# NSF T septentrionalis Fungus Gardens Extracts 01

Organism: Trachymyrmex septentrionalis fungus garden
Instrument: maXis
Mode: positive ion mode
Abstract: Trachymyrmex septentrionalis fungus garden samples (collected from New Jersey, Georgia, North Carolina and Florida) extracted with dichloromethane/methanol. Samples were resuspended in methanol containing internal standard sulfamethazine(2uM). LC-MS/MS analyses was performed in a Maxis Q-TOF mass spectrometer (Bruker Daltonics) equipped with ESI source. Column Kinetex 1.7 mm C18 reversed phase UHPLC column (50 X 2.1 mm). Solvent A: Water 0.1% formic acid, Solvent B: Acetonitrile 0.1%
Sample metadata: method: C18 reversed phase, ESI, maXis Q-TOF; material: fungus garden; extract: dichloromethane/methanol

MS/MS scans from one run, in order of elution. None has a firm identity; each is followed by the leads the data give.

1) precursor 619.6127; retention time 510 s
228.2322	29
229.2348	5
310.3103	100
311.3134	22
Ion formula probably C40H79N2O2+. Confidence 0.77.
Peak assignments: 228.2322: C14H30NO+; 310.3103: C20H40NO+

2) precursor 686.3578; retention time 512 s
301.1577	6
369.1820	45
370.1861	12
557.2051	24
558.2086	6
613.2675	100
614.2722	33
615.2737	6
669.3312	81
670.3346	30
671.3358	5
Ion C34H58NO9P2+, likely [M+NH4]+ of C34H54O9P2; structure open. A better scan would help confirm this. Confidence 0.74.
Peak assignments: 301.1577: C22H21O+; 369.1820: C19H30O5P+; 557.2051: C26H39O9P2+ (C8H19N lost); 613.2675: C30H47O9P2+ (C4H11N lost); 669.3312: C34H55O9P2+ (NH3 lost)

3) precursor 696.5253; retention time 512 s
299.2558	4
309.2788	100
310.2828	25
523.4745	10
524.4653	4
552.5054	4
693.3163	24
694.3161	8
[M+NH4]+ of C36H70O11; probably CCCCCCCCC=CCCCCCCCC(=O)OCCOCCOCCOCCOCCOCCOCCOCCOCCO or a near isomer. Confidence 0.72.
Peak assignments: 309.2788: C20H37O2+
Chance of each structure for C36H70O11 [M+NH4]+: CCCCCCCCC=CCCCCCCCC(=O)OCCOCCOCCOCCOCCOCCOCCOCCOCCO (0.72); not listed (0.28)

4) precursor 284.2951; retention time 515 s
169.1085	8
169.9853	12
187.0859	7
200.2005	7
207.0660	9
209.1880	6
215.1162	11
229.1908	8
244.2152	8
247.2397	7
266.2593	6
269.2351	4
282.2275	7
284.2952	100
Ion formula C18H38NO+; adduct and structure open. A better scan would help confirm this.

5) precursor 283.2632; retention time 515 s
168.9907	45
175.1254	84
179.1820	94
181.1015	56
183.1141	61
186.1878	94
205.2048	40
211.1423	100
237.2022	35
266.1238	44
Ion formula probably C18H35O2+. A better scan would help confirm this. Much of the strong signal is not assigned to this ion.

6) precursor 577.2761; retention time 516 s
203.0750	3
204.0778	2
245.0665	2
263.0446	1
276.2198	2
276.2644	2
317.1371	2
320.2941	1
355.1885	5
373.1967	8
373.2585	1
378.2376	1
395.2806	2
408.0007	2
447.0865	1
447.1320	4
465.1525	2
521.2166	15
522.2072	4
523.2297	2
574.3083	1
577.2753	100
Ion formula probably C32H42NaO8+. Confidence 0.85.
Peak assignments: 204.0778: C12H12O3+•; 245.0665: C10H13O7+; 373.1967: C20H30NaO5+; 373.2585: C20H37O6+; 465.1525: C24H26NaO8+ (C8H16 lost); 521.2166: C28H34NaO8+ (C4H8 lost); 577.2753: C32H42NaO8+ precursor
Chance of each structure for C32H42O8 [M+Na]+: Acrovestone, COc1c(CC=C(C)C)c(O)c(C(CC(C)C)c2c(O)c(CC=C(C)C)c(O)c(C(C)=O)c2O)c(O)c1C(C)=O (0.23); not listed (0.77)

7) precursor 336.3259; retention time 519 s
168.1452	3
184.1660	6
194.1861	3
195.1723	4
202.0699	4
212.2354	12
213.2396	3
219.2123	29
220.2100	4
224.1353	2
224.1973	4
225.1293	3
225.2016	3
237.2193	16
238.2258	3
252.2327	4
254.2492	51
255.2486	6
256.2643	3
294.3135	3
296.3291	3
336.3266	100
Ion formula C22H42NO+; adduct and structure open. A better scan would help confirm this.

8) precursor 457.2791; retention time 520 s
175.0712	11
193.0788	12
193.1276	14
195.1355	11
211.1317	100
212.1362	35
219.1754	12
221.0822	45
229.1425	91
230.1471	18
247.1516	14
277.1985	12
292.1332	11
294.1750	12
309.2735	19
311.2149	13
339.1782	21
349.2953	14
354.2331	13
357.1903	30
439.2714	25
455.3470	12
Ion formula C24H41O8+; adduct and structure open.

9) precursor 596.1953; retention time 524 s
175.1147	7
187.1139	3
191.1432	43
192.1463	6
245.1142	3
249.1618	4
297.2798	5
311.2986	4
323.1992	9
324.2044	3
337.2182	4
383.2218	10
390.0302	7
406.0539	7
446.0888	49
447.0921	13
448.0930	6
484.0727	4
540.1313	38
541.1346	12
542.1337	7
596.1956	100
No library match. Formula: undetermined. Precursor loses C4H8 to 540.1313.

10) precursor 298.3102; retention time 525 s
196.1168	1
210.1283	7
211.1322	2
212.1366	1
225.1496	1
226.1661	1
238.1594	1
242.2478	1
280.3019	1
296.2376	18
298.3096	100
Ion formula probably C19H40NO+.

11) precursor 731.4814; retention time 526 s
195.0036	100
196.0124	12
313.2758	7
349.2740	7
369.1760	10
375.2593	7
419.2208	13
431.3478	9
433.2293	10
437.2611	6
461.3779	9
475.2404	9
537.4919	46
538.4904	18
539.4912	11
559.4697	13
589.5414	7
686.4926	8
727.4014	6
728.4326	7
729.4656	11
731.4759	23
Ion formula probably C37H73NaO10P+.
Peak assignments: 195.0036: C3H9NaO6P+; 349.2740: C22H37O3+; 419.2208: C20H36O7P+; 431.3478: C26H48NaO3+; 475.2404: C21H41NaO8P+; 589.5414: C35H73O6+ (C2NaO4P lost); 731.4759: C37H73NaO10P+ precursor

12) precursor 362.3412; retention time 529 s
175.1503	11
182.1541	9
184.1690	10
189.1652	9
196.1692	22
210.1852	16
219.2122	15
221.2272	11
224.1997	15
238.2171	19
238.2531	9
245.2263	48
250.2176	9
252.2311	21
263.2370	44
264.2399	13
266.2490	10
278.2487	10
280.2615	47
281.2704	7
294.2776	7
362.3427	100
A weak lead: FA 18:2 amide of cyclohexylamine, C24H43NO, [M+H]+. Confidence 0.52.
Peak assignments: 182.1541: C11H20NO+ (C13H24 lost); 184.1690: C11H22NO+ (C13H22 lost); 196.1692: C12H22NO+ (C12H22 lost); 210.1852: C13H24NO+ (C11H20 lost); 221.2272: C16H29+ (C8H15NO lost); 224.1997: C14H26NO+ (C10H18 lost); 238.2171: C15H28NO+ (C9H16 lost); 238.2531: C16H32N+ (C8H12O lost); 245.2263: C18H29+ (C6H15NO lost); 252.2311: C16H30NO+ (C8H14 lost); 263.2370: C18H31O+ (C6H13N lost); 278.2487: C18H32NO+ (C6H12 lost); 294.2776: C19H36NO+ (C5H8 lost); 362.3427: C24H44NO+ precursor

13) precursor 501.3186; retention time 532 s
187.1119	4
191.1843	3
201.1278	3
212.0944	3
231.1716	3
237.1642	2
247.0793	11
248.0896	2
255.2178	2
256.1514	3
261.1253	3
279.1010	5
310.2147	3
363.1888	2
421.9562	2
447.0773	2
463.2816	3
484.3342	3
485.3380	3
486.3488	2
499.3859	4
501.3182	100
Ion formula probably C30H45O6+. A better scan would help confirm this.

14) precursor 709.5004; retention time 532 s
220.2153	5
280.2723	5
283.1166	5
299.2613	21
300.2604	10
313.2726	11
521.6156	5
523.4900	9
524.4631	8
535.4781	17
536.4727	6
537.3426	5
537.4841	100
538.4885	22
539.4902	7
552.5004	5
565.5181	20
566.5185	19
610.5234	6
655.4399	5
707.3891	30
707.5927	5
Ion formula probably C37H74O10P+. A better scan would help confirm this.

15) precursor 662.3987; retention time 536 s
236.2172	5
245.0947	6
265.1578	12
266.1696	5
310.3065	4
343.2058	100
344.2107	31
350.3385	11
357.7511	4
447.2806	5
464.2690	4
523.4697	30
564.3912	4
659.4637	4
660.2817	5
[M+Na]+ of C33H57N3O9; best candidate, uncertain: Enniatin B, CC(C)C1OC(=O)C(C(C)C)N(C)C(=O)C(C(C)C)OC(=O)C(C(C)C)N(C)C(=O)C(C(C)C)OC(=O)C(C(C)C)N(C)C1=O. A better scan would help confirm this. Confidence 0.52.
Peak assignments: 265.1578: C19H21O+; 266.1696: C10H24N3O5+; 350.3385: C21H45NNaO+; 447.2806: C23H40N2NaO5+; 564.3912: C32H54NO7+ (CH3N2NaO2 lost)
Chance of each structure for C33H57N3O9 [M+Na]+: Enniatin B, CC(C)C1OC(=O)C(C(C)C)N(C)C(=O)C(C(C)C)OC(=O)C(C(C)C)N(C)C(=O)C(C(C)C)OC(=O)C(C(C)C)N(C)C1=O (0.52); Verticilide B1, CCCCCC1OC(=O)C(C)N(C)C(=O)C(CCCCC)OC(=O)C(C)N(C)C(=O)C(CCCCC)OC(=O)C(C)N(C)C1=O (0.05); not listed (0.43)

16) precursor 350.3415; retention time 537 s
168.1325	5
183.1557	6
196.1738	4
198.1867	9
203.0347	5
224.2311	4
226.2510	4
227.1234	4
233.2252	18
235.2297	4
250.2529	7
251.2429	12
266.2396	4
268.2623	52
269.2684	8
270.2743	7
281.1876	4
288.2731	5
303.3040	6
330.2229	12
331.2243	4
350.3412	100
Ion formula probably C23H44NO+. Confidence 0.79.
Peak assignments: 233.2252: C17H29+ (C6H15NO lost); 250.2529: C17H32N+ (C6H12O lost); 268.2623: C17H34NO+ (C6H10 lost); 303.3040: C22H39+ (CH5NO lost); 350.3412: C23H44NO+ precursor

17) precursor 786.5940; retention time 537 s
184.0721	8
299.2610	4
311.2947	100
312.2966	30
[M+NH4]+ of C40H80O13; a weak lead is CCCCCCCCCCCCCCCCCC(=O)OCCOCCOCCOCCOCCOCCOCCOCCOCCOCCOCCO or something close to it. A better scan would help confirm this. Confidence 0.62.
Peak assignments: 311.2947: C20H39O2+
Chance of each structure for C40H80O13 [M+NH4]+: CCCCCCCCCCCCCCCCCC(=O)OCCOCCOCCOCCOCCOCCOCCOCCOCCOCCOCCO (0.62); not listed (0.38)

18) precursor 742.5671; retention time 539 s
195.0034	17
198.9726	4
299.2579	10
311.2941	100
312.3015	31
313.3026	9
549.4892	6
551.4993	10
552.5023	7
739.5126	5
Ion formula probably C38H80NO12+. Confidence 0.57.
Peak assignments: 198.9726: C3H3O10+; 299.2579: C18H35O3+; 311.2941: C20H39O2+; 549.4892: C35H65O4+ (C3H15NO8 lost)

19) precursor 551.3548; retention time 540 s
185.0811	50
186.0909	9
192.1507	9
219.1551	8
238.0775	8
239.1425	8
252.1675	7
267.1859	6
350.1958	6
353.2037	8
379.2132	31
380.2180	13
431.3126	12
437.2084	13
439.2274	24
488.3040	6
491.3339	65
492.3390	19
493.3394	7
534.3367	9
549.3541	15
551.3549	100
Ion formula probably C29H52NaO8+. A better scan would help confirm this.

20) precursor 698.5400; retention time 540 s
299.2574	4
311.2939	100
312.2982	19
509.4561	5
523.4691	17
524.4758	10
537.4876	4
[M+NH4]+ of C36H72O11; a weak lead is CCCCCCCCCCCCCCCCCC(=O)OCCOCCOCCOCCOCCOCCOCCOCCOCCO or something close to it. Confidence 0.53.
Peak assignments: 299.2574: C18H35O3+; 311.2939: C20H39O2+; 523.4691: C33H63O4+ (C3H13NO7 lost); 537.4876: C34H65O4+ (C2H11NO7 lost)
Chance of each structure for C36H72O11 [M+NH4]+: CCCCCCCCCCCCCCCCCC(=O)OCCOCCOCCOCCOCCOCCOCCOCCOCCO (0.53); not listed (0.47)

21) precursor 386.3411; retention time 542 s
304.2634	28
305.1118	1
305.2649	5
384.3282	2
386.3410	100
Ion formula probably C26H44NO+. A better scan would help confirm this. Confidence 0.77.
Peak assignments: 304.2634: C20H34NO+ (C6H10 lost); 386.3410: C26H44NO+ precursor

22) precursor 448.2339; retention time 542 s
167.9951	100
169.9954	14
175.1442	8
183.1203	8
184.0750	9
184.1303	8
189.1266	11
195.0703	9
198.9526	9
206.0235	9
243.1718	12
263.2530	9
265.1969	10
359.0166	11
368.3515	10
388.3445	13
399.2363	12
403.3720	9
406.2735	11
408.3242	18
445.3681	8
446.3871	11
Ion formula probably C25H38NO2S2+. A better scan would help confirm this.
